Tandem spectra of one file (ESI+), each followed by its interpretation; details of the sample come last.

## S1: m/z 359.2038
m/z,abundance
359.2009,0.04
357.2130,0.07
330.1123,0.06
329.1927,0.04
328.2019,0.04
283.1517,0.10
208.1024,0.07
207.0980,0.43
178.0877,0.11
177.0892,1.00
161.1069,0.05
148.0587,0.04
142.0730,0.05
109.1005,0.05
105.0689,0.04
Ion formula C14H27N6O5+; adduct and structure open. Class: Organonitrogen compounds. Confidence 0.97. RT = 244 s.
Peaks: 359.2009 C14H27N6O5+ (precursor) | 283.1517 C11H19N6O3+ (C3H8O2 lost) | 207.0980 C7H15N2O5+ (C7H12N4 lost) | 178.0877 C10H12NO2+ (C4H15N5O3 lost) | 161.1069 C10H13N2+ (C4H14N4O5 lost) | 109.1005 C8H13+
Possible structures for C14H28N6O6 [M+H-H2O]+ (probability): COCN(CO)c1nc(N(COC)COC)nc(N(COC)COC)n1 0.30 | other 0.70

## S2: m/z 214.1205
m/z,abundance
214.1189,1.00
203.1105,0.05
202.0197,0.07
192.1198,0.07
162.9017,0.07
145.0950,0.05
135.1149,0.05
Ion formula C12H17NNaO+; adduct and structure open. Another ion of the same compound would help confirm this. RT = 258 s

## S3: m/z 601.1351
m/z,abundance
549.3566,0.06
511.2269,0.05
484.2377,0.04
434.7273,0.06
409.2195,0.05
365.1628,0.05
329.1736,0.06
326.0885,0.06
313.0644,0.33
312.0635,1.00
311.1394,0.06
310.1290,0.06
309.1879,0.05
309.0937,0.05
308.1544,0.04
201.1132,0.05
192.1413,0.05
Likely formula C18H11NO3 ([2M+Na]+, ion C36H22N2NaO6+). Another ion of the same compound would help confirm this. Confidence 0.75. RT = 257 s.
Peaks: 309.0937 C22H13O2+

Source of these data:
Source: Cyanobacteria
MS platform: maXis
Preparation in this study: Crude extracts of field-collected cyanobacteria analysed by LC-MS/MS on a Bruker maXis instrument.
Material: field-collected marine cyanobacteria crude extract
Method: maXis LC-MS/MS
Dataset: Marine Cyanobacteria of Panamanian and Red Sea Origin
